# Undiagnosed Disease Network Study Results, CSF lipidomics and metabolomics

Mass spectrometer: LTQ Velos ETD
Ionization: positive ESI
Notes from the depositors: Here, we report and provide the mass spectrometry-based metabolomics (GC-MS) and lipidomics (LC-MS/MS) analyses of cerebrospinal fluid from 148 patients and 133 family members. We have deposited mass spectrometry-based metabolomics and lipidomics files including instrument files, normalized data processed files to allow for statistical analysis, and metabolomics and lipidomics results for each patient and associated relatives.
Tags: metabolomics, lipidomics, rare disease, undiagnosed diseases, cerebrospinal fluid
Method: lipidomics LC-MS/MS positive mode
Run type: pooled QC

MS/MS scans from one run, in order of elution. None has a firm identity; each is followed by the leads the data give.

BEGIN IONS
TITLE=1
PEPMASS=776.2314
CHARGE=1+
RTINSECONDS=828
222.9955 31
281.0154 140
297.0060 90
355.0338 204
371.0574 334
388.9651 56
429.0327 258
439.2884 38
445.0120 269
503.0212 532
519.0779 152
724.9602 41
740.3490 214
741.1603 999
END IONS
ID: Likely siloxane background ion. This scan alone may not settle the call. Estimated probability 0.93.

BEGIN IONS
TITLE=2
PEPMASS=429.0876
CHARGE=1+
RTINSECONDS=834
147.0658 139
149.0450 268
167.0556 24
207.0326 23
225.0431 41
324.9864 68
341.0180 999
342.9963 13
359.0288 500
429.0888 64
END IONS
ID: Likely siloxane background ion. Estimated probability 0.95.

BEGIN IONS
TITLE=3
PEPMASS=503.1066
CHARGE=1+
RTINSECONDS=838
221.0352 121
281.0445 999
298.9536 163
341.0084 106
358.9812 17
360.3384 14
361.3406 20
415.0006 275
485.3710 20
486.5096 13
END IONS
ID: Likely siloxane background ion. This scan alone may not settle the call. Estimated probability 0.93.

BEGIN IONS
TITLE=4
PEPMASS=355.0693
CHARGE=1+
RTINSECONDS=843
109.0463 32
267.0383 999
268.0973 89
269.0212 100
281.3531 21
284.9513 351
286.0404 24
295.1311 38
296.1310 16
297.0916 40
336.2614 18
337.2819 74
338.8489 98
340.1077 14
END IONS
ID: Likely siloxane background ion. This scan alone may not settle the call. Estimated probability 0.93.

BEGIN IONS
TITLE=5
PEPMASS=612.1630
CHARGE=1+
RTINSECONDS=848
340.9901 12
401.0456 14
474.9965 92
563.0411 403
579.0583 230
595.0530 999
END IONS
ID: Likely siloxane background ion. This scan alone may not settle the call. Estimated probability 0.93.

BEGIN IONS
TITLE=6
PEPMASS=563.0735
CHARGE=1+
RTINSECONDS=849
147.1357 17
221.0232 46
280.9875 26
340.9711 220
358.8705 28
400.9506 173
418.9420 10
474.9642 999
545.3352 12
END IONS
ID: Likely inorganic or metal-containing ion. Estimated probability 0.80.

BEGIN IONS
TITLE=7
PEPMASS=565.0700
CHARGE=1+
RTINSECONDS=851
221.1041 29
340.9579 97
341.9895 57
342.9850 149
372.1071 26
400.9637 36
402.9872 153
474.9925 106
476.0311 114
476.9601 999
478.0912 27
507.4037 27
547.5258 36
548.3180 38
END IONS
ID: Likely siloxane background ion. This scan alone may not settle the call. Estimated probability 0.93.

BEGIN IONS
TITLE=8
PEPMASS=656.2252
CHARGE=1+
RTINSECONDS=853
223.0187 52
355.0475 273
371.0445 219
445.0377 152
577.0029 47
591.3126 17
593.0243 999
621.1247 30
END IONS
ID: Likely siloxane background ion. This scan alone may not settle the call. Estimated probability 0.93.

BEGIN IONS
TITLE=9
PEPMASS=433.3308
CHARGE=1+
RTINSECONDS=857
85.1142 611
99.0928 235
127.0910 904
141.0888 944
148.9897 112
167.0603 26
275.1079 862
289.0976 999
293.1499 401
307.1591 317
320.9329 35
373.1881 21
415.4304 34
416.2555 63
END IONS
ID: Best ion formula, uncertain: C27H45O4+. This scan alone may not settle the call. Much of the strong signal is not assigned to this ion.

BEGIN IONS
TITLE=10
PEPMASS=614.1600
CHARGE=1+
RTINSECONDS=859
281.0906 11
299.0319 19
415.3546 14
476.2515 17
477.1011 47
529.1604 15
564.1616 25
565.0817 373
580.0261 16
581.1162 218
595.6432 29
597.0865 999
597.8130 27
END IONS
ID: Likely siloxane background ion. This scan alone may not settle the call. Estimated probability 0.93.

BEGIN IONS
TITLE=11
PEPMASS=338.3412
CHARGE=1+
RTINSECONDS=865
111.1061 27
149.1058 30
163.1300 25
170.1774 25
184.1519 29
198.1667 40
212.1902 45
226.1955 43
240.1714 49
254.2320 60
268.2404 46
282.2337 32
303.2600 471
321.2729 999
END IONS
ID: The ion is C22H44NO+. This scan alone may not settle the call. Much of the strong signal is not assigned to this ion.

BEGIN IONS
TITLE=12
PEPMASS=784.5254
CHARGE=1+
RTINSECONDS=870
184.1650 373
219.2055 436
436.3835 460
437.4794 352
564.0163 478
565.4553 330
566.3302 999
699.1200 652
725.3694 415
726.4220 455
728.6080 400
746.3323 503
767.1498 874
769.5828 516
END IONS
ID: Best ion formula, uncertain: C48H70N3O6+. This ion alone may not settle the call.

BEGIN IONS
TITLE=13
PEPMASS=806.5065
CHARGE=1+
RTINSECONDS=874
152.0068 61 C3H3N3NaO3+
219.1744 48 C15H23O+
241.1565 48 C15H22NaO+
370.1737 241 C18H25N3NaO4+
588.3409 169 C33H47N3NaO5+
806.5087 999 precursor
END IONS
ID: Tentatively CC(C)Cc1cc(Cn2c(=O)n(Cc3cc(CC(C)C)c(O)c(C(C)(C)C)c3)c(=O)n(Cc3cc(CC(C)C)c(O)c(C(C)(C)C)c3)c2=O)cc(C(C)(C)C)c1O or a related isomer (C48H69N3O6, [M+Na]+). Estimated probability 0.51.
Possible structures for C48H69N3O6 [M+Na]+ (probability): Irganox 3114, CC(C)(C)c1cc(Cn2c(=O)n(Cc3cc(C(C)(C)C)c(O)c(C(C)(C)C)c3)c(=O)n(Cc3cc(C(C)(C)C)c(O)c(C(C)(C)C)c3)c2=O)cc(C(C)(C)C)c1O (0.30) | CC(C)Cc1cc(Cn2c(=O)n(Cc3cc(CC(C)C)c(O)c(C(C)(C)C)c3)c(=O)n(Cc3cc(CC(C)C)c(O)c(C(C)(C)C)c3)c2=O)cc(C(C)(C)C)c1O (0.03) | none of these (0.67)

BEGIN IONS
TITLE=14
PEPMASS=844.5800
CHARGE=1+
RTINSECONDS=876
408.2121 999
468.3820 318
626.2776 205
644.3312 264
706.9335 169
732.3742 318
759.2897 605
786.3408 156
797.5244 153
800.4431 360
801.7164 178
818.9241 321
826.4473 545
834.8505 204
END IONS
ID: Best ion formula, uncertain: C49H83NO8P+. This scan alone may not settle the call.

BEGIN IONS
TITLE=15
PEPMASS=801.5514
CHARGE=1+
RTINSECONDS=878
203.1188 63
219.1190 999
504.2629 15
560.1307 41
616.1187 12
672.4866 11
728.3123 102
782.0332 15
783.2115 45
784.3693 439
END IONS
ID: Best ion formula, uncertain: C48H73N4O6+. This ion alone may not settle the call. Much of the strong signal is not assigned to this ion.

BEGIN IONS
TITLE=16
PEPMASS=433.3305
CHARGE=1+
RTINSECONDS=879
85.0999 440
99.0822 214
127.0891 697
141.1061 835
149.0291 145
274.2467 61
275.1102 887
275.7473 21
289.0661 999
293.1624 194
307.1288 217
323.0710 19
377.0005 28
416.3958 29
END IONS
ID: Best ion formula, uncertain: C27H45O4+. This scan alone may not settle the call. Much of the strong signal is not assigned to this ion.

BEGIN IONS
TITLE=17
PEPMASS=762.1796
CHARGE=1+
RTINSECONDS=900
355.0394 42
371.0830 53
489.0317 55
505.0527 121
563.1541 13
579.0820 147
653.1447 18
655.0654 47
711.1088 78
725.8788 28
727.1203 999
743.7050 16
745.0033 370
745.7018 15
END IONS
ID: Likely siloxane background ion. This scan alone may not settle the call. Estimated probability 0.93.

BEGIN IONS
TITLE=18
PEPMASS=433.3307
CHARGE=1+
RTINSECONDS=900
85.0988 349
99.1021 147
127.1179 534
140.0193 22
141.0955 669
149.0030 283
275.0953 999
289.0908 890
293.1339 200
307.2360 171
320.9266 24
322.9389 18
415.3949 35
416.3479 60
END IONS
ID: Best ion formula, uncertain: C27H45O4+. This scan alone may not settle the call. Much of the strong signal is not assigned to this ion.

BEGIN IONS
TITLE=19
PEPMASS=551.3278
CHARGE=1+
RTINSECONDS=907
327.0782 34
383.1411 300 C22H24O4P+ loss of C12H24
439.2035 999 C26H32O4P+ loss of C8H16
495.2664 163 C30H40O4P+ loss of C4H8
END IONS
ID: [M+H]+ of C34H47O4P; best candidate, uncertain: bis(2,4-ditert-butylphenyl) phenyl phosphate, CC(C)(C)c1ccc(OP(=O)(Oc2ccccc2)Oc2ccc(C(C)(C)C)cc2C(C)(C)C)c(C(C)(C)C)c1. Estimated probability 0.55.
Possible structures for C34H47O4P [M+H]+ (probability): bis(2,4-ditert-butylphenyl) phenyl phosphate, CC(C)(C)c1ccc(OP(=O)(Oc2ccccc2)Oc2ccc(C(C)(C)C)cc2C(C)(C)C)c(C(C)(C)C)c1 (0.55) | none of these (0.45)

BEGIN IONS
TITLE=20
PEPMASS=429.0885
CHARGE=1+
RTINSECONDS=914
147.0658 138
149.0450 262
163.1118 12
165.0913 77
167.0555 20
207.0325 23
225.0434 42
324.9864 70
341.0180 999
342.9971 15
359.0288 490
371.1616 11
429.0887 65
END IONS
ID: Likely siloxane background ion. Estimated probability 0.95.

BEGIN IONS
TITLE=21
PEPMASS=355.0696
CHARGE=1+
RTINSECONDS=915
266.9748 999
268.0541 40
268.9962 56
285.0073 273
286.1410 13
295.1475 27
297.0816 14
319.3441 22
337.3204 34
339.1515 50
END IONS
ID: Likely siloxane background ion. This scan alone may not settle the call. Estimated probability 0.93.

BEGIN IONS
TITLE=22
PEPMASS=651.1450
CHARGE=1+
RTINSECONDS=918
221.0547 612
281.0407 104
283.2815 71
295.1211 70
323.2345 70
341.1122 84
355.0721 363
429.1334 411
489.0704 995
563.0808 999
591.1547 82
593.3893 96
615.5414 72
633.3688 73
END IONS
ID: Likely siloxane background ion. This scan alone may not settle the call. Estimated probability 0.93.

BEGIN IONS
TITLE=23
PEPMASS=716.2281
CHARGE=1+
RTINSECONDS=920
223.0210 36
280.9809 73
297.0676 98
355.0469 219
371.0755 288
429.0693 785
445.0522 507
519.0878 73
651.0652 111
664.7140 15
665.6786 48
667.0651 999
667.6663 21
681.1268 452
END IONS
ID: Likely siloxane background ion. This scan alone may not settle the call. Estimated probability 0.93.

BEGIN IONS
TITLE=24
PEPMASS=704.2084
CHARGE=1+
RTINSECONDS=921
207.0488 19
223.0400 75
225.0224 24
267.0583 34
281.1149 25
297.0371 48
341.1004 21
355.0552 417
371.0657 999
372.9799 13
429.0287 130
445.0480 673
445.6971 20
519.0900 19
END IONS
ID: Likely siloxane background ion. This scan alone may not settle the call. Estimated probability 0.93.

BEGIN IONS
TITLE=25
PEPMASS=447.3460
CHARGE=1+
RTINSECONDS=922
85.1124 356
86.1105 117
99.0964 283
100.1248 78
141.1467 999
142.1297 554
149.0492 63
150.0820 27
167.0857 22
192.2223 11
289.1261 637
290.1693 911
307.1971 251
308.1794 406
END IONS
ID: Best ion formula, uncertain: C28H47O4+. This scan alone may not settle the call. Much of the strong signal is not assigned to this ion.

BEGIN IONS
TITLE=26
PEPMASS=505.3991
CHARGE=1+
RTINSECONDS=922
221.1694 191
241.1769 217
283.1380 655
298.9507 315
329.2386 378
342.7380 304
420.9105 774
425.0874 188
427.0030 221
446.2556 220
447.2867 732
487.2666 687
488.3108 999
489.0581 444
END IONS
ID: Best ion formula, uncertain: C30H53N2O4+. This scan alone may not settle the call. Much of the strong signal is not assigned to this ion.

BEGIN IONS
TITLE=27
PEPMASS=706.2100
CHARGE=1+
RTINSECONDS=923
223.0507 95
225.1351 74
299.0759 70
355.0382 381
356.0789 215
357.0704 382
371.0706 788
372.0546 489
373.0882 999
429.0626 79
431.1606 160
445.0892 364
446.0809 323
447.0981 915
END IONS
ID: Likely siloxane background ion. This scan alone may not settle the call. Estimated probability 0.93.

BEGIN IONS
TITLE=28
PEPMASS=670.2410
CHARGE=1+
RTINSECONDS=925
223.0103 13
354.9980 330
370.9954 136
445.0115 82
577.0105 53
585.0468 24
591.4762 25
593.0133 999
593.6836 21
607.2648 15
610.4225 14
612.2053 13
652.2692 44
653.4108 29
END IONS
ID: Likely siloxane background ion. This scan alone may not settle the call. Estimated probability 0.93.

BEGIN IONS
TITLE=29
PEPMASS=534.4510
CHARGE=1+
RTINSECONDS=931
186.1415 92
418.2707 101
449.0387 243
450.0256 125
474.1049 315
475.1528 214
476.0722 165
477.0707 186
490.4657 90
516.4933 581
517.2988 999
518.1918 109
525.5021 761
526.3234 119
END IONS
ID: Best ion formula, uncertain: C33H60NO4+. This scan alone may not settle the call. Much of the strong signal is not assigned to this ion.
